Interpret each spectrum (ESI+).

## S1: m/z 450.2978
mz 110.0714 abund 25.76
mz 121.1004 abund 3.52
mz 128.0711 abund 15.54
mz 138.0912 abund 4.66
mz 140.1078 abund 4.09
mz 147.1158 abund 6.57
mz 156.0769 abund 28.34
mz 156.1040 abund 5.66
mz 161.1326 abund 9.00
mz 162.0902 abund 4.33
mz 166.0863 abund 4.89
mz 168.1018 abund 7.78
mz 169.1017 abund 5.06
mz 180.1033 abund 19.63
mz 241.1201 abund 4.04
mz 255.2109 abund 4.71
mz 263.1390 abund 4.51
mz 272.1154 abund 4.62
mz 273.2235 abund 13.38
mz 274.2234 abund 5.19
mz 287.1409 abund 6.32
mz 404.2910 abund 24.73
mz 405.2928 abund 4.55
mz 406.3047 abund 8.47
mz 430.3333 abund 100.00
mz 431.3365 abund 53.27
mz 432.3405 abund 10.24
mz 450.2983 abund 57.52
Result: Mass differences fit CH2O2 to 404.2910. Low-mass fragments fit 169.1017 C13H13+, 161.1326 C12H17+. Observed at 330 s.

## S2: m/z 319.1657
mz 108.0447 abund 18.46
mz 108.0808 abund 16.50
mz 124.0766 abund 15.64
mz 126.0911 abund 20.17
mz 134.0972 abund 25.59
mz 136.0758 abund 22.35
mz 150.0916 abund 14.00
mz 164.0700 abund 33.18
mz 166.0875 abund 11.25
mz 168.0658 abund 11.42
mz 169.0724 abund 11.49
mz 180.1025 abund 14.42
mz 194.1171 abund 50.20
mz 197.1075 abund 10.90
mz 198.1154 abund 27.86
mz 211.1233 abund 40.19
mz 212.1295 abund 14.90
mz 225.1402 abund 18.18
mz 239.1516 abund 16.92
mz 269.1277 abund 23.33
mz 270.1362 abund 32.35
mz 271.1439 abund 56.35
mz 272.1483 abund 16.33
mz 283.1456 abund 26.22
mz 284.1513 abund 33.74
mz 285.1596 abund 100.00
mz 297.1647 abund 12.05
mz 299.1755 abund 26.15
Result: Tentative composition C17H23N2O4+. This scan alone may not settle the call. Confidence 0.50. Observed at 296 s.

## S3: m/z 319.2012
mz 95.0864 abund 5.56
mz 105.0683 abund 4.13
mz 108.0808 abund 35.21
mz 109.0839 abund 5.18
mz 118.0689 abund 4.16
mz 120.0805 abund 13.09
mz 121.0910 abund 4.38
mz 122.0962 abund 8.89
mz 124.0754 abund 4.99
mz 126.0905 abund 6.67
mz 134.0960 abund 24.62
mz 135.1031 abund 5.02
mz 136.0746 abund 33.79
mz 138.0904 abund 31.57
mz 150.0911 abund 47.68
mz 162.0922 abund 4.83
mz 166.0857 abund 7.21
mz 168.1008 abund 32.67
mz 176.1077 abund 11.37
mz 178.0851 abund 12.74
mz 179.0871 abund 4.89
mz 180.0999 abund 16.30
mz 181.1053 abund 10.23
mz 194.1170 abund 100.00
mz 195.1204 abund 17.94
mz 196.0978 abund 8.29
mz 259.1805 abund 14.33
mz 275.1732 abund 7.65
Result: Tentative composition C18H27N2O3+. This ion alone may not settle the call. Confidence 0.69. Observed at 311 s.

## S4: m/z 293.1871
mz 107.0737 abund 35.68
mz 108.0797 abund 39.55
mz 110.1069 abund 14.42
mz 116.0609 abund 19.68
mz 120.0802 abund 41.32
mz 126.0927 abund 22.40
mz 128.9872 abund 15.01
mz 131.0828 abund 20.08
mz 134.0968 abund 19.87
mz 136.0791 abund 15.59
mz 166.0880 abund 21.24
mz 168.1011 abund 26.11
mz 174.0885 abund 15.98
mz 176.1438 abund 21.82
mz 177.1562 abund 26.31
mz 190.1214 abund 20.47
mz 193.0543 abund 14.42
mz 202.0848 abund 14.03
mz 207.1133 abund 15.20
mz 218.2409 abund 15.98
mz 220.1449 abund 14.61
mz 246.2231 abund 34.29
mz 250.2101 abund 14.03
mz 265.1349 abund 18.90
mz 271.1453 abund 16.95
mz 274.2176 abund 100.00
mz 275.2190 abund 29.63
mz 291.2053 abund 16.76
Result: Tentative composition C16H25N2O3+. This scan alone may not settle the call. Observed at 328 s.

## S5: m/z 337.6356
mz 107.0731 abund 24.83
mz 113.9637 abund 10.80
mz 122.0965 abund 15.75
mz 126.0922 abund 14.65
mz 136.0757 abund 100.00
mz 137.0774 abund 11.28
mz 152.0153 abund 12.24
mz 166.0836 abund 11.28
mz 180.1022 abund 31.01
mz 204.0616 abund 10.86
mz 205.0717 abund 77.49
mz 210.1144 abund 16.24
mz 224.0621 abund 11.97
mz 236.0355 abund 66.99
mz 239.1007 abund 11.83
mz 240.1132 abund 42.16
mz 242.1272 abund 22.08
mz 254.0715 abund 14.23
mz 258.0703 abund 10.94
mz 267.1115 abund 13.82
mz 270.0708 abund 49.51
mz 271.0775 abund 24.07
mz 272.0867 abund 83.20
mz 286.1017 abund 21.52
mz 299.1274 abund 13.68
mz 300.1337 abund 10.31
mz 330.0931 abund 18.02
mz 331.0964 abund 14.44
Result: Low-mass fragments fit 126.0922 C7H12NO+, 122.0965 C8H12N+. Observed at 332 s.

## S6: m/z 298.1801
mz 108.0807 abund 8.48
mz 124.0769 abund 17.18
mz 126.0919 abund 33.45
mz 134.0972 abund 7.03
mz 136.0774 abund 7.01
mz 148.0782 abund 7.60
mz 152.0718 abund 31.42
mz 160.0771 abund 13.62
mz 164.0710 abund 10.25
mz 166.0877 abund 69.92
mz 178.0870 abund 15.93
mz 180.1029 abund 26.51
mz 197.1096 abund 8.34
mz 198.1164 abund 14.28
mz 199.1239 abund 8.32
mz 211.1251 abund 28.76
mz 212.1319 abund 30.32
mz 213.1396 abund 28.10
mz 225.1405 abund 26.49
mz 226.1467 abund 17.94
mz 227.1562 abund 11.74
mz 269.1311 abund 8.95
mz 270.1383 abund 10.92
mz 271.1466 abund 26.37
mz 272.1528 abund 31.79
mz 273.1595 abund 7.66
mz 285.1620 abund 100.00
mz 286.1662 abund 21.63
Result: Low-mass fragments fit 134.0972 C9H12N+, 124.0769 C7H10NO+, 108.0807 C7H10N+. Observed at 322 s.

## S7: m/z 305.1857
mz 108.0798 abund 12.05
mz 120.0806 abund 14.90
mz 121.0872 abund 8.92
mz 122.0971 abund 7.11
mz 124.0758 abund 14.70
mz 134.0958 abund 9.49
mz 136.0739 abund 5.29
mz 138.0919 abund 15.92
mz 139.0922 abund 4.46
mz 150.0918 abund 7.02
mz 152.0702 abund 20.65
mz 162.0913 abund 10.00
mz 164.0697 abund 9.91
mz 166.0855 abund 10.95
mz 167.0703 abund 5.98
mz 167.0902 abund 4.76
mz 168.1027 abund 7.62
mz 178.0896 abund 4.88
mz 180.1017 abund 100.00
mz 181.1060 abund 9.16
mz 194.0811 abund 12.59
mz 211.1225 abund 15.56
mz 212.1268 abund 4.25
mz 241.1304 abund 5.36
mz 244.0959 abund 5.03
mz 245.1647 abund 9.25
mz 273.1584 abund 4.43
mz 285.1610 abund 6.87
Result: Tentative composition C17H25N2O3+. This scan alone may not settle the call. Confidence 0.72. Observed at 308 s.

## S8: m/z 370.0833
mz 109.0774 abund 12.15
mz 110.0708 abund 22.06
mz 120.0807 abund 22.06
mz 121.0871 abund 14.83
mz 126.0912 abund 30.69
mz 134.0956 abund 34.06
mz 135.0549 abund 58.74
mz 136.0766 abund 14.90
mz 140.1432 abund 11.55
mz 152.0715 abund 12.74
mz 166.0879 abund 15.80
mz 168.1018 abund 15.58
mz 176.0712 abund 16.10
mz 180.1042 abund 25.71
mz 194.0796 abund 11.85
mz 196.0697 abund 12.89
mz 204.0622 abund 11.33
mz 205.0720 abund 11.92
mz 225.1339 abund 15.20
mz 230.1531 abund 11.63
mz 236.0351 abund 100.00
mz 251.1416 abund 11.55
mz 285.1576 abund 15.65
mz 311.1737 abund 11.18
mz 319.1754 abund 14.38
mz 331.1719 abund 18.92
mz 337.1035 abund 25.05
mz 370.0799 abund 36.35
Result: Tentative composition C16H15F3N3O2S+. Confidence 0.57. Observed at 291 s.

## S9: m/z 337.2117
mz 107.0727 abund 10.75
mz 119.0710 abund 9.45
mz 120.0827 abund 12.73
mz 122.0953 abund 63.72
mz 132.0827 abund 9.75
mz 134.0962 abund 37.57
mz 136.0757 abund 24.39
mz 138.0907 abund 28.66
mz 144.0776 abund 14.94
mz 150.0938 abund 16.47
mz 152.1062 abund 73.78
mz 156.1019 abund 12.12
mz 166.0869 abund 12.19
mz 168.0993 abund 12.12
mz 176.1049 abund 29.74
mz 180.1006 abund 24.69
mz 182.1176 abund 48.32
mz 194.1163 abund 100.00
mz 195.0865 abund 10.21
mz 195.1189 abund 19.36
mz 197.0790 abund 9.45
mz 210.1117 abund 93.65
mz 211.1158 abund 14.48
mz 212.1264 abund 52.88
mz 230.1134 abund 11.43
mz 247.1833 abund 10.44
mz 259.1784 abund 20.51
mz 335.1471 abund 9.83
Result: Fragments: 210.1117 C11H16NO3+, 194.1163 C11H16NO2+, 152.1062 C9H14NO+. Tentative composition C18H29N2O4+. Confidence 0.74. Observed at 312 s.

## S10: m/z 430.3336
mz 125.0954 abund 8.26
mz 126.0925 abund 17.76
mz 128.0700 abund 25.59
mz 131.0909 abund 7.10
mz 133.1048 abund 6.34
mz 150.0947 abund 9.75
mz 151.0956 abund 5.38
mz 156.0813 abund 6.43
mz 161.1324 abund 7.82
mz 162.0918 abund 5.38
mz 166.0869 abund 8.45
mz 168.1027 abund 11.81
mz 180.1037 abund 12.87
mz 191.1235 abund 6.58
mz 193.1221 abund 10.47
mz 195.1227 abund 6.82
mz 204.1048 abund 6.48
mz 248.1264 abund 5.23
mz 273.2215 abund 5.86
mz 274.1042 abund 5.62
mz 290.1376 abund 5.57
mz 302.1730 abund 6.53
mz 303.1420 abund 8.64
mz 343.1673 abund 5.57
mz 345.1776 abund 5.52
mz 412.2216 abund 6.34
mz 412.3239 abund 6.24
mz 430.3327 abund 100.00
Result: Tentative composition C27H44NO3+. This scan alone may not settle the call. Observed at 325 s.

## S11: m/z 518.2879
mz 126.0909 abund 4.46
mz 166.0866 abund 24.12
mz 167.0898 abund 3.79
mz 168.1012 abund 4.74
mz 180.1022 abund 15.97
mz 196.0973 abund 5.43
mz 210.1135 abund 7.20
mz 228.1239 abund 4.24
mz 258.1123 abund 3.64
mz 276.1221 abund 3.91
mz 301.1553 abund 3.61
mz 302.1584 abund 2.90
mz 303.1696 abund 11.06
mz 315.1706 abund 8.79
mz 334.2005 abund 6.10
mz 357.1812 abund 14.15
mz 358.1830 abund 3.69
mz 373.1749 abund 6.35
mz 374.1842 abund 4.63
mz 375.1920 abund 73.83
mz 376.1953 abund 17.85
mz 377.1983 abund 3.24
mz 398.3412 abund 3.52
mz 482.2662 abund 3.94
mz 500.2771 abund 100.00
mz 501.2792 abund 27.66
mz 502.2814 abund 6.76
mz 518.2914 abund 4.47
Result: Formula candidates: C27H40N3O7+ (96% of fragment height). Mass differences fit H2O to 500.2771. Observed at 316 s.

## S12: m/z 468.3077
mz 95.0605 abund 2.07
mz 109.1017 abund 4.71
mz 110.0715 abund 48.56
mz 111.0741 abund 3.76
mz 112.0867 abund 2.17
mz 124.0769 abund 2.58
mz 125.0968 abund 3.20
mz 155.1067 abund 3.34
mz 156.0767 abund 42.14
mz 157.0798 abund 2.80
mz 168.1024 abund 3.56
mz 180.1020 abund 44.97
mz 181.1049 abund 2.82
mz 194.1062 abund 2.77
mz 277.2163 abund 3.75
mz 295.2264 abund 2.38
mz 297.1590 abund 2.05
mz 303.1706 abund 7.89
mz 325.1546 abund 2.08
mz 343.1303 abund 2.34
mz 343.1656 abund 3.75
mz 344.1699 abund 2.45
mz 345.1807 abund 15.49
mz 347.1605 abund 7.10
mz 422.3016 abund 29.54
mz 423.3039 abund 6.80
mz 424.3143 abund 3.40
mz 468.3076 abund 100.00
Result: Main product ions: 422.3016 C23H40N3O4+, 277.2163 C18H29O2+, 168.1024 C9H14NO2+, 156.0767 C6H10N3O2+, 110.0715 C5H8N3+, 109.1017 C8H13+. Tentative composition C24H42N3O6+. Confidence 0.77. Observed at 314 s.

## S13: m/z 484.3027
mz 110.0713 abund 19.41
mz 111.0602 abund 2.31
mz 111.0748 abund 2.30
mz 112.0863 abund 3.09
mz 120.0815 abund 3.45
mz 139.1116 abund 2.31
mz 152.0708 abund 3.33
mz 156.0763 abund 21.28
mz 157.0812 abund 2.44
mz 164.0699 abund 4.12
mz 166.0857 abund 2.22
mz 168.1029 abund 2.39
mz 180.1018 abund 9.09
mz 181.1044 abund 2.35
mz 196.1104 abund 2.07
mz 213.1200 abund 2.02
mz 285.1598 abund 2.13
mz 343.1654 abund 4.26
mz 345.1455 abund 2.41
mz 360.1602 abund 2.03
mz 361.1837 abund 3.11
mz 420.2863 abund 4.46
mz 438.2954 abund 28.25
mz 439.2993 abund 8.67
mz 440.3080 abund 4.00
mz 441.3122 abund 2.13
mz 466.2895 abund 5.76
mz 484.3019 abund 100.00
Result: Formula candidates: C24H42N3O7+ (86% of fragment height). Top candidate: [M+H]+ of C24H41N3O7. Mass differences fit H2O to 466.2895, CH2O2 to 438.2954, CH2O2 + H2O to 420.2863. Low-mass fragments fit 120.0815 C8H10N+. Observed at 288 s.

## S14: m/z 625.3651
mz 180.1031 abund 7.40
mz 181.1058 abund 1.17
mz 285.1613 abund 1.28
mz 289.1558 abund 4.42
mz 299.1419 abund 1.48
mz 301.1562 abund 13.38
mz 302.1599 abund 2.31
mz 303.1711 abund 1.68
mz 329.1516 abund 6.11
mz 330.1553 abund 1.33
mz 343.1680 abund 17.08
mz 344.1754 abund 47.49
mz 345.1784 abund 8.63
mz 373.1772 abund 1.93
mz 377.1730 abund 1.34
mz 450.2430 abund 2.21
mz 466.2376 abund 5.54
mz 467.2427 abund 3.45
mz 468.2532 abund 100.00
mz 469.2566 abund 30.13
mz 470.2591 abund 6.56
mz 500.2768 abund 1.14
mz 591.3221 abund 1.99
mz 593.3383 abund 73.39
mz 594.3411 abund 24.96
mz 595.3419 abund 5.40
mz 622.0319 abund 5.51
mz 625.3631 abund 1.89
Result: Ion C34H49N4O7+, likely [M+H]+ of C34H48N4O7; structure open. This scan alone may not settle the call. Confidence 0.75. Observed at 320 s.

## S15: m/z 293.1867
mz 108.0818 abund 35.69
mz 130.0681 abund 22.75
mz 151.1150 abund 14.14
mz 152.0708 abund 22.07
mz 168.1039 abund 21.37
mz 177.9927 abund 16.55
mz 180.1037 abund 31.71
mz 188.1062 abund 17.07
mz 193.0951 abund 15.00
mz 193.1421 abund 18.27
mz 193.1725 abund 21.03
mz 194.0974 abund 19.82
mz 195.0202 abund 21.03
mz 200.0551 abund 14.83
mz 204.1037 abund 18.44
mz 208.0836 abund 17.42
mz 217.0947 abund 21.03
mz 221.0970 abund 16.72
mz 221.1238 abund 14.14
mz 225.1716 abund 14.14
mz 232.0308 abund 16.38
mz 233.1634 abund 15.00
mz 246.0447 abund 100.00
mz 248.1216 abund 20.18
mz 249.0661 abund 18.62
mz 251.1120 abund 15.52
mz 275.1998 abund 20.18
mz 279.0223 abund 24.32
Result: Mass differences fit C2H4O2 to 233.1634. Low-mass fragments fit 108.0818 C7H10N+. Observed at 288 s.

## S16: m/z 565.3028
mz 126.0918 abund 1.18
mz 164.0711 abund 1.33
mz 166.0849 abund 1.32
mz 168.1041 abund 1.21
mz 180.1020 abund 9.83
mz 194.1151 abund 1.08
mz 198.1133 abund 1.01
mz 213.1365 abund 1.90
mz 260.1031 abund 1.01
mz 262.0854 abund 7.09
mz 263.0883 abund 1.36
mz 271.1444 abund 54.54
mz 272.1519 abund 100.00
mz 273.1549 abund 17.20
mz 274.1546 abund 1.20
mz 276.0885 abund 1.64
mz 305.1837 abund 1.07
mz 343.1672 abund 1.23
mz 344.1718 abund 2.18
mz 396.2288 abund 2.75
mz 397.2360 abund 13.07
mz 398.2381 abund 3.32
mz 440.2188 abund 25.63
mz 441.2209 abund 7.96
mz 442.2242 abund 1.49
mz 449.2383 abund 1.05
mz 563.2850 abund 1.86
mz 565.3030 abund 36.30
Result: Peaks explained: 271.1444 C16H19N2O2+, 262.0854 C17H12NO2+. Tentative composition C31H41N4O6+. Confidence 0.58. Observed at 293 s.

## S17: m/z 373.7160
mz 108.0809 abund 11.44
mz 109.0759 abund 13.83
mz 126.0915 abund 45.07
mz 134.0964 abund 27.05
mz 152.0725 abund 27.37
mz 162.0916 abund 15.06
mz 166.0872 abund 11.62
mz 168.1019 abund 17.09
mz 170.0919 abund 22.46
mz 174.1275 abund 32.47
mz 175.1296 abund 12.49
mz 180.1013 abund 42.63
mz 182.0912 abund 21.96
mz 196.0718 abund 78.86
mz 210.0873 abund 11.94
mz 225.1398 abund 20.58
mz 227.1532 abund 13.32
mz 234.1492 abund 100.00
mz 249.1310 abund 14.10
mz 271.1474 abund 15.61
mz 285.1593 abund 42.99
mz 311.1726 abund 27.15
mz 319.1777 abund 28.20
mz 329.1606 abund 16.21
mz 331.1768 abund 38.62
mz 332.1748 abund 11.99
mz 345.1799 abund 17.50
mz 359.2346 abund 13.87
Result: Low-mass fragments fit 134.0964 C9H12N+, 109.0759 C6H9N2+, 108.0809 C7H10N+. Observed at 291 s.

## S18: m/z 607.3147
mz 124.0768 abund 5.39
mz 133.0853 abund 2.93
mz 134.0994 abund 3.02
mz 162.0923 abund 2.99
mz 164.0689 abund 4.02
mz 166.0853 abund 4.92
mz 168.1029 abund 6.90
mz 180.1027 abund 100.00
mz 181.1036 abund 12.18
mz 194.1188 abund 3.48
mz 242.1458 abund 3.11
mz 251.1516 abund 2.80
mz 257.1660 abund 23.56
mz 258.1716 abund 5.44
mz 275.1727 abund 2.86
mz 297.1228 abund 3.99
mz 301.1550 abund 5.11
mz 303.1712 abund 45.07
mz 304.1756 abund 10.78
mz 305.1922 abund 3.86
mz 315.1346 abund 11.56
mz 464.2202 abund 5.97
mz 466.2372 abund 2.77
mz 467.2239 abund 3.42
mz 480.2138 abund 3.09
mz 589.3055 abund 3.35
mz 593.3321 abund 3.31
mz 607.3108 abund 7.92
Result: Assigned ions: 257.1660 C16H21N2O+, 168.1029 C9H14NO2+, 124.0768 C7H10NO+. Ion C33H43N4O7+, likely [M+H]+ of C33H42N4O7; structure open. Likely class: Tetrapyrroles and derivatives. Confidence 0.87. Observed at 329 s.

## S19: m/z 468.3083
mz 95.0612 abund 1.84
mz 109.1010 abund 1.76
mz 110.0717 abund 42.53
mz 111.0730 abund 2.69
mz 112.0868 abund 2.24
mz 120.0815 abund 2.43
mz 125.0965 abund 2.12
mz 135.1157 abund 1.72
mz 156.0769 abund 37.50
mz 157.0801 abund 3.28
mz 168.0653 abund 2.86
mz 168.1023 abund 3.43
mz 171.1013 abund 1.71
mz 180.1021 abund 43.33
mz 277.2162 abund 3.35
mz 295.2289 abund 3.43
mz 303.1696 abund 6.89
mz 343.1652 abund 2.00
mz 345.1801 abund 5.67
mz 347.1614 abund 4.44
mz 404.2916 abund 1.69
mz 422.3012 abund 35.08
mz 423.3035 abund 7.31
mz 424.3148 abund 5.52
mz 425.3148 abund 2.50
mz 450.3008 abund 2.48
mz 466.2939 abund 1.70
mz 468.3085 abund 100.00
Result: Fragments: 422.3012 C23H40N3O4+, 156.0769 C6H10N3O2+, 110.0717 C5H8N3+. Tentative composition C24H42N3O6+. Confidence 0.77. Observed at 316 s.

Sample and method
The study covers: Homo sapiens, Rattus norvegicus
Instrument: maXis
Preparation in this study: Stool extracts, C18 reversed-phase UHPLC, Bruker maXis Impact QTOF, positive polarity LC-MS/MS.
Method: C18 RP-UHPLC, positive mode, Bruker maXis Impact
Material: stool
Study: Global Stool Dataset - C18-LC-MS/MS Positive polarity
